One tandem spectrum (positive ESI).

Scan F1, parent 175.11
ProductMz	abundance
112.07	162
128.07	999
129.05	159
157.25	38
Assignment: Best ion formula, uncertain: C7H15N2O3+. This spectrum alone may not be enough to confirm it. Retention 414 s. CE 35.
Structure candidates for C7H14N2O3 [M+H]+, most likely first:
N-Alpha-Acetyl-Ornithine, CC(=O)NC(CCCN)C(=O)O (0.13)
other (0.87)

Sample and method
Organism listed for the study: Glycine max
Acquired on: LTQ-FT (Thermo Fisher Scientific)
Run details: tissue: green seed; organism: Glycine max; cultivar: Tanbakuro
Study: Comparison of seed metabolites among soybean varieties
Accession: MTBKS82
